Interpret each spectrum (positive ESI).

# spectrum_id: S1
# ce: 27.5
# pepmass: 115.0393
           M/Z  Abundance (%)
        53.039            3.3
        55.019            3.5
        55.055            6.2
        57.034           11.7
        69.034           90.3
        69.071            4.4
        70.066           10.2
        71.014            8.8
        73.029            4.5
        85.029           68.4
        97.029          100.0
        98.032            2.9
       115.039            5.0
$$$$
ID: Losses from the precursor: H2O to 97.029, CH2O to 85.029, CH2O2 to 69.034. Small ions: 97.029 C5H5O2+, 85.029 C4H5O2+.

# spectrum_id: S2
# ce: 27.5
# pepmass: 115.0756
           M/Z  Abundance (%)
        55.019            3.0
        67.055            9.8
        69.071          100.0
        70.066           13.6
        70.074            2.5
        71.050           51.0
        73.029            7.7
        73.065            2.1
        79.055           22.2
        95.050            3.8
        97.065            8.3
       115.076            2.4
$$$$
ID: Losses from the precursor: 2 H2O to 79.055, CH2O2 to 69.071. Small ions: 97.065 C6H9O+, 73.029 C3H5O2+.

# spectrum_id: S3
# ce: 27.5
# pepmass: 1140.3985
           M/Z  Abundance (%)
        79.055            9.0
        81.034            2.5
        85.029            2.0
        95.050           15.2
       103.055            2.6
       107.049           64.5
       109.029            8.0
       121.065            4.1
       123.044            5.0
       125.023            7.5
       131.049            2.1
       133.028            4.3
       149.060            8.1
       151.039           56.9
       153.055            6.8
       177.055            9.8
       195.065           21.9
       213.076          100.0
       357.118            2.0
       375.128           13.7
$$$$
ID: Small ions: 153.055 C8H9O3+, 151.039 C8H7O3+, 125.023 C6H5O3+, 109.029 C6H5O2+, 107.049 C7H7O+, 95.050 C6H7O+.

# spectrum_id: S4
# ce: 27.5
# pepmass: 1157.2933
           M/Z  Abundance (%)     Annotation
       119.049            2.8
       145.028            2.3
       147.044            2.3
       153.018            6.3      C7H5O4+
       271.060          100.0    C15H11O5+
       313.070            2.9
       323.055            2.2
       351.049            3.6
       513.102           11.1   C25H21O12+
$$$$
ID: [M+H]+ of C60H52O24; a weak lead is O=C(OCC1OC(Oc2cc(O)c3c(=O)cc(-c4ccc(O)cc4)oc3c2)C(O)C(O)C1O)C1C(C(=O)OCC2OC(Oc3cc(O)c4c(=O)cc(-c5ccc(O)cc5)oc4c3)C(O)C(O)C2O)C(c2ccc(O)cc2)C1c1ccc(O)cc1 or something close to it.
Possible structures for C60H52O24 [M+H]+ (probability): 40% O=C(OCC1OC(Oc2cc(O)c3c(=O)cc(-c4ccc(O)cc4)oc3c2)C(O)C(O)C1O)C1C(C(=O)OCC2OC(Oc3cc(O)c4c(=O)cc(-c5ccc(O)cc5)oc4c3)C(O)C(O)C2O)C(c2ccc(O)cc2)C1c1ccc(O)cc1; 60% not listed

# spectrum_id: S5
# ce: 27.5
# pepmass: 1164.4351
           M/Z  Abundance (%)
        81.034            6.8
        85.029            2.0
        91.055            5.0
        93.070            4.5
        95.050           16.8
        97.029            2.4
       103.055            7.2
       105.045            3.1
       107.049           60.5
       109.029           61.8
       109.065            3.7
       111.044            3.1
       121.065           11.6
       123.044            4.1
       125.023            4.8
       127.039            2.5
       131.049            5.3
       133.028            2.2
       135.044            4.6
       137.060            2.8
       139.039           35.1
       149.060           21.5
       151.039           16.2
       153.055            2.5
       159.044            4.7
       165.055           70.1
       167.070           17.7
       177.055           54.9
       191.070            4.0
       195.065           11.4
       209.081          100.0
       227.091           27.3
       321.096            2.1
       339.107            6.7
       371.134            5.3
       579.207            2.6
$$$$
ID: Small ions: 151.039 C8H7O3+, 139.039 C7H7O3+, 121.065 C8H9O+, 109.029 C6H5O2+, 107.049 C7H7O+, 103.055 C8H7+, 95.050 C6H7O+, 81.034 C5H5O+.

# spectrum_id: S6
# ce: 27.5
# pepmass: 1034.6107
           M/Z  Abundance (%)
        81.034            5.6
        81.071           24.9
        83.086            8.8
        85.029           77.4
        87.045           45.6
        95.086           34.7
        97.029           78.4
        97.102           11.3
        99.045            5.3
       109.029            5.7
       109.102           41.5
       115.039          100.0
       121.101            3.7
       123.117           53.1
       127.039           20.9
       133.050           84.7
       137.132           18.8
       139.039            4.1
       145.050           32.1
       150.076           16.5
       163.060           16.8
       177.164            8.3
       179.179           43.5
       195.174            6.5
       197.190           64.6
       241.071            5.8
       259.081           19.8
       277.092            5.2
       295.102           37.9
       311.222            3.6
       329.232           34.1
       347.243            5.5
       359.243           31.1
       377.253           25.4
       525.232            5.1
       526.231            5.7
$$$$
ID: Small ions: 163.060 C6H11O5+, 150.076 C5H12NO4+, 145.050 C6H9O4+, 137.132 C10H17+, 133.050 C5H9O4+, 127.039 C6H7O3+, 123.117 C9H15+, 115.039 C5H7O3+, 109.102 C8H13+, 109.029 C6H5O2+, 99.045 C5H7O2+, 97.102 C7H13+, 97.029 C5H5O2+, 95.086 C7H11+, 87.045 C4H7O2+, 85.029 C4H5O2+, 83.086 C6H11+.

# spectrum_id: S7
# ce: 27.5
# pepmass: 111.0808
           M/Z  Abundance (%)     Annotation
        53.039            6.1 C4H5+ (C3H6O lost)
        55.019           57.0 C3H3O+ (C4H8 lost)
        55.055           72.3 C4H7+ (C3H4O lost)
        57.034            6.0 C3H5O+ (C4H6 lost)
        61.958            1.7
        62.015            1.8
        65.039            3.7 C5H5+ (C2H6O lost)
        67.055            6.9 C5H7+ (C2H4O lost)
        68.050            5.8
        69.034            8.7 C4H5O+ (C3H6 lost)
        69.071            7.5 C5H9+ (C2H2O lost)
        71.050            2.5
        79.055            3.1 C6H7+ (CH4O lost)
        81.070            6.1 C6H9+ (CH2O lost)
        83.050           13.0 C5H7O+ (C2H4 lost)
        83.061            1.9
        83.086            6.1 C6H11+ (CO lost)
        91.055           18.0
        93.070           20.8 C7H9+ (H2O lost)
        94.121            1.8
        95.050            9.8 C6H7O+ (CH4 lost)
        95.061            2.2
       105.045            3.4
       111.081          100.0    precursor
$$$$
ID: C7H11O+; most likely C7H10O as [M+H]+. No structure assigned.

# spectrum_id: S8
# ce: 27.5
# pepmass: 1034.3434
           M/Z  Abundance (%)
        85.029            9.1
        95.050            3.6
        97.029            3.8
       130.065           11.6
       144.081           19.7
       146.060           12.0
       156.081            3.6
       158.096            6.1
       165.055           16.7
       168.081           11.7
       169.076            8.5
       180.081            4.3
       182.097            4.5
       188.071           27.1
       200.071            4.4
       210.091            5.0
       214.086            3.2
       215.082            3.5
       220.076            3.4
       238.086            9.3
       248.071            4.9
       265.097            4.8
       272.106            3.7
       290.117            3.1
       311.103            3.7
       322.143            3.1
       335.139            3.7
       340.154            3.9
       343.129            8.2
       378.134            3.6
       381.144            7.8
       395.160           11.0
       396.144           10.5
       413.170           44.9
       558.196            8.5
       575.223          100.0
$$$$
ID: Small ions: 158.096 C11H12N+, 146.060 C9H8NO+, 144.081 C10H10N+, 130.065 C9H8N+, 85.029 C4H5O2+.

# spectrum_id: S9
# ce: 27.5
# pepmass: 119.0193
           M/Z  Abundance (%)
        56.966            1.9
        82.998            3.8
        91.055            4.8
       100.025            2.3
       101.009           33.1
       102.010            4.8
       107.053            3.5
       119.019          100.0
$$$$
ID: Probably not a sample metabolite as such: magnesium adduct ion, MgC2H7O4+.

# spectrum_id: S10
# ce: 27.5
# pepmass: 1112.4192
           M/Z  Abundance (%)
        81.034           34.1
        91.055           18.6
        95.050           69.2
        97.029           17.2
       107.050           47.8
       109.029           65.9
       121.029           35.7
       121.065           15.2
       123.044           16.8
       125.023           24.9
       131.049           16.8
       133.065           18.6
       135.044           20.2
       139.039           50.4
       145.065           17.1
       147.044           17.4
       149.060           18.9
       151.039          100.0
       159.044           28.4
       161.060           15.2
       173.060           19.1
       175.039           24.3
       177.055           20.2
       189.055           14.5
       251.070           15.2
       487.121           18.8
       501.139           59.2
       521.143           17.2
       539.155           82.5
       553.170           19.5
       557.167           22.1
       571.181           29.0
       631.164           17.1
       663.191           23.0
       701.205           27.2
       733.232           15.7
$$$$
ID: Small ions: 145.065 C10H9O+, 139.039 C7H7O3+, 125.023 C6H5O3+, 123.044 C7H7O2+, 121.065 C8H9O+, 109.029 C6H5O2+, 107.050 C7H7O+, 97.029 C5H5O2+, 95.050 C6H7O+, 91.055 C7H7+.

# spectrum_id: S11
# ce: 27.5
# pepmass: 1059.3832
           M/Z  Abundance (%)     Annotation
       107.050            0.5
       137.060            0.7      C8H9O2+
       163.040            0.5
       175.037            7.1    C8H8NaO3+
       177.054            0.5
       203.033            0.7
       204.041            0.7
       205.047           13.4   C9H10NaO4+
       217.049            0.5
       218.055            5.3 C10H11NaO4+•
       219.064            0.6  C10H12NaO4+
       231.064            0.5
       232.071            4.7 C11H13NaO4+•
       249.074            1.0  C11H14NaO5+
       415.136            5.5  C20H24NaO8+
       427.137            0.6  C21H24NaO8+
       429.152            7.6  C21H26NaO8+
       437.119            0.5
       439.139            0.7    C24H23O8+
       440.143            1.4   C31H20O3+•
       441.157            0.6
       452.144            3.6 C23H25NaO8+•
       453.152            1.7  C23H26NaO8+
       466.162            0.8
       635.207            0.8
       649.225           12.0 C33H38NaO12+
       661.225            1.2
       663.241            2.5 C34H40NaO12+
       679.236            6.5 C34H40NaO13+
       693.250            1.0
       862.295            0.9
      1059.382          100.0    precursor
$$$$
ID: Ion formula probably C53H64NaO21+.
Possible structures for C53H64O21 [M+Na]+ (probability): 6% COc1cc(C(O)C(CO)Oc2ccc(C(O)C(CO)Oc3c(OC)cc(C4OCC5C(c6cc(OC)c(OC(CO)C(O)c7cc(OC)c(O)c(OC)c7)c(OC)c6)OCC45)cc3OC)cc2OC)ccc1O (in silico); 5% COc1cc(C(O)C(CO)Oc2c(OC)cc(C(O)C(CO)Oc3c(OC)cc(C4OCC5C(c6cc(OC)c(OC(CO)C(O)c7ccc(O)c(OC)c7)c(OC)c6)OCC45)cc3OC)cc2OC)ccc1O (in silico); 89% not listed

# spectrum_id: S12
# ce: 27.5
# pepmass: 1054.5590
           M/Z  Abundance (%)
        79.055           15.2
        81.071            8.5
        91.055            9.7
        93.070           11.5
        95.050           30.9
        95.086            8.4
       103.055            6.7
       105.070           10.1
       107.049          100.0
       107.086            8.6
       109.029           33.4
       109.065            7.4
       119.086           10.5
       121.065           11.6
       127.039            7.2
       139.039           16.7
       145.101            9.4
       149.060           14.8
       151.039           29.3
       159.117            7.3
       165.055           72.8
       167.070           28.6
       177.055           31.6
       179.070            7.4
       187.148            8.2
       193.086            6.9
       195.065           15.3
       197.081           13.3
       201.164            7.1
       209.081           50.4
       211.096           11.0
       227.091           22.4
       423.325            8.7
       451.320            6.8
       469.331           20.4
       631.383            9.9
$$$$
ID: Small ions: 159.117 C12H15+, 151.039 C8H7O3+, 145.101 C11H13+, 139.039 C7H7O3+, 127.039 C6H7O3+, 121.065 C8H9O+, 119.086 C9H11+, 109.065 C7H9O+, 109.029 C6H5O2+, 107.086 C8H11+, 107.049 C7H7O+, 105.070 C8H9+, 103.055 C8H7+, 95.086 C7H11+, 95.050 C6H7O+, 93.070 C7H9+, 91.055 C7H7+, 79.055 C6H7+.

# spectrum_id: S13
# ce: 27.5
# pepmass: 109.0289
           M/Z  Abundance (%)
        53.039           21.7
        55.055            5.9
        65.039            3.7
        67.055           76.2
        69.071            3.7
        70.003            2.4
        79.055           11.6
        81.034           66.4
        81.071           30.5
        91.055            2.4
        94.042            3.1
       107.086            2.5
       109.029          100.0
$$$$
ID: Ion formula probably C6H5O2+.

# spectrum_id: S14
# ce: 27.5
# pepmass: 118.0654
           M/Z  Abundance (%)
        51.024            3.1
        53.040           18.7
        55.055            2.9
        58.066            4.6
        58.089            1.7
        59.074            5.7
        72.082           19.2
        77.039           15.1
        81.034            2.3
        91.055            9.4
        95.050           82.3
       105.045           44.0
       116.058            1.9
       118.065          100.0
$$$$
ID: Composition C8H8N+; not identified further.

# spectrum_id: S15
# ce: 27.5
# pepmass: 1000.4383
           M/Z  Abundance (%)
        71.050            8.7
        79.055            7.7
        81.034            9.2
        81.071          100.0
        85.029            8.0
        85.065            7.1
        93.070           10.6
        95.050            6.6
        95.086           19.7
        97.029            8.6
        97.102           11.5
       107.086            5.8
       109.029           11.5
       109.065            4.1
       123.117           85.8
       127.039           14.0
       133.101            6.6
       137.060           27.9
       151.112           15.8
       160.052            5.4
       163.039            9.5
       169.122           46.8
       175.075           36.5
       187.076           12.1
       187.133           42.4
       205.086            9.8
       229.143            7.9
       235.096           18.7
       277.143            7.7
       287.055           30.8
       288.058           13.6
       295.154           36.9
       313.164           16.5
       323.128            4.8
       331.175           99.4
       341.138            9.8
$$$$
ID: Small ions: 169.122 C10H17O2+, 151.112 C10H15O+, 133.101 C10H13+, 127.039 C6H7O3+, 123.117 C9H15+, 109.029 C6H5O2+, 107.086 C8H11+, 97.102 C7H13+, 97.029 C5H5O2+, 95.086 C7H11+, 95.050 C6H7O+, 93.070 C7H9+, 85.065 C5H9O+, 85.029 C4H5O2+.

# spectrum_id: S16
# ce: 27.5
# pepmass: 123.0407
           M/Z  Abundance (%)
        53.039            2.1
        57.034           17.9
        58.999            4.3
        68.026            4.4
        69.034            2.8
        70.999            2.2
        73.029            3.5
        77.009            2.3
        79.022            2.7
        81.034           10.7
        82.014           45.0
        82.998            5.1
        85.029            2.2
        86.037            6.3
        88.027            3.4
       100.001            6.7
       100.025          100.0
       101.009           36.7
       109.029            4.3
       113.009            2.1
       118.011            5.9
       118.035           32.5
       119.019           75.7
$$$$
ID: Probably not a sample metabolite as such: magnesium adduct ion, MgC4H7N2O+.
